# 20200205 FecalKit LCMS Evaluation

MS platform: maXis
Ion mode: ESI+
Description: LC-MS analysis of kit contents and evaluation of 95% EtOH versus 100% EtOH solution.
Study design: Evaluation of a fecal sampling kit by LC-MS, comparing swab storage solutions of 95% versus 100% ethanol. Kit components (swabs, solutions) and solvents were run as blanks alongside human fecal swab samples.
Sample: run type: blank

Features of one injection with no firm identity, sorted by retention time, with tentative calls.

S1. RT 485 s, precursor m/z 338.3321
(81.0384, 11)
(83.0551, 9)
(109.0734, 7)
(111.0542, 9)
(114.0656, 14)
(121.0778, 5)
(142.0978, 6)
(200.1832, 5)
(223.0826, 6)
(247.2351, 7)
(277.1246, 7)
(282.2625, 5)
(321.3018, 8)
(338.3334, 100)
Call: No annotation.

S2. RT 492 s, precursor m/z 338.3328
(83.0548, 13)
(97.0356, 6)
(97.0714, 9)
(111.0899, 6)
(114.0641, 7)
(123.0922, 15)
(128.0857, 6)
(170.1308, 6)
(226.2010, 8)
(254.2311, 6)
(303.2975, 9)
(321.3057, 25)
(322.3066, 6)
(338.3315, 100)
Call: Losses from the precursor: NH3 to 321.3057.

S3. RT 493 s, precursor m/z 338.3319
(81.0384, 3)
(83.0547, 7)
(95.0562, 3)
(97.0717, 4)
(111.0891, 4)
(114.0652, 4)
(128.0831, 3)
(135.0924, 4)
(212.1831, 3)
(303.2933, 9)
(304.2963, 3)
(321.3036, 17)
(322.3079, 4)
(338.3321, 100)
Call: Losses from the precursor: NH3 to 321.3036, H2O + NH3 to 303.2933.

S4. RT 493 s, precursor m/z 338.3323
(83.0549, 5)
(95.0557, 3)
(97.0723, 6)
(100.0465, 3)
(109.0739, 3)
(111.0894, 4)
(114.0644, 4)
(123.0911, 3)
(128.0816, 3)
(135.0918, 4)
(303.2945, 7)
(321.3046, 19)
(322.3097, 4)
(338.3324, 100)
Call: Losses from the precursor: NH3 to 321.3046, H2O + NH3 to 303.2945.

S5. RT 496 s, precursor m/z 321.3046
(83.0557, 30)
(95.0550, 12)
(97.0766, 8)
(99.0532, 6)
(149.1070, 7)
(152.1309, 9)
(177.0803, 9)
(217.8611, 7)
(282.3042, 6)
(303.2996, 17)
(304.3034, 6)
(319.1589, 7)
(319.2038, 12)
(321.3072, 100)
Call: No confident match or formula.

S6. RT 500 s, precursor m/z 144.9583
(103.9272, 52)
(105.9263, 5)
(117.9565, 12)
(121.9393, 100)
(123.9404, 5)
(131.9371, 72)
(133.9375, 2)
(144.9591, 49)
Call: Reads as inorganic or metal-containing ion.

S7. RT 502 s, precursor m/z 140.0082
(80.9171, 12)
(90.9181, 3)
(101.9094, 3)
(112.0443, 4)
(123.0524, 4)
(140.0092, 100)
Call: Reads as inorganic or metal-containing ion.

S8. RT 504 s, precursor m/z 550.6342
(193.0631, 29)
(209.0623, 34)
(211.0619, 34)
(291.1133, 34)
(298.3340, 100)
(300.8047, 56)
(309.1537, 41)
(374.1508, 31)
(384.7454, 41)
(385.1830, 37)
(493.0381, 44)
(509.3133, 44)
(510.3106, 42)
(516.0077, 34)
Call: Tentative composition C38H80N+. This scan alone may not settle the call.

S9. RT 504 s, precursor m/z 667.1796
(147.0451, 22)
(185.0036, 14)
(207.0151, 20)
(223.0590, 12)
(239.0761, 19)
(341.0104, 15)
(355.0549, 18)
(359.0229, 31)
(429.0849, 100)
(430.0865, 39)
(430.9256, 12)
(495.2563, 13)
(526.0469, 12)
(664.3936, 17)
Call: No annotation.

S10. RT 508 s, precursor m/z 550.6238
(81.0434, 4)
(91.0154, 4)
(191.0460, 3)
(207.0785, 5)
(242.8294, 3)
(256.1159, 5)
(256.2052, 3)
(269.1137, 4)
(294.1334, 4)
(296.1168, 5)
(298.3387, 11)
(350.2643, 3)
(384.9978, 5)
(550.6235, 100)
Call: Not annotated.

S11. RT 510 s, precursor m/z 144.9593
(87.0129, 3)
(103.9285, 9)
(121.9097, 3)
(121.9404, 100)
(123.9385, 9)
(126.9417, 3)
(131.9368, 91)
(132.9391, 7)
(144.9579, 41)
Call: Reads as inorganic or metal-containing ion.

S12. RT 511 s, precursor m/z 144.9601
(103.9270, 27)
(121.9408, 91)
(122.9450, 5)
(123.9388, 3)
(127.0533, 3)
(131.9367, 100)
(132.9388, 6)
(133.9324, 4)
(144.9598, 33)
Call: Reads as inorganic or metal-containing ion.

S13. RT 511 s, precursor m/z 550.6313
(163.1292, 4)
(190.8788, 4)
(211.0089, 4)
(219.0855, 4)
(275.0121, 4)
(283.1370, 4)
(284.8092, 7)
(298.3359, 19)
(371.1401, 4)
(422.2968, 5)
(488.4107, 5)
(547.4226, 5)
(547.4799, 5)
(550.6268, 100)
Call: Tentative composition C38H80N+.

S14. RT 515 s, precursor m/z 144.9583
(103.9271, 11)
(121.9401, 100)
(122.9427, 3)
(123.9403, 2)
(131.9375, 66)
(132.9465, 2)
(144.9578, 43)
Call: Reads as inorganic or metal-containing ion.

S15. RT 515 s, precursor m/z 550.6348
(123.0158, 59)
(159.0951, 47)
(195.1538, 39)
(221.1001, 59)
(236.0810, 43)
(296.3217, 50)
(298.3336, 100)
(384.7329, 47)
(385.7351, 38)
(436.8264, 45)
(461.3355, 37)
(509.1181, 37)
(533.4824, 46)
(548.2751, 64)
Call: Tentative composition C38H80N+. This scan alone may not settle the call.
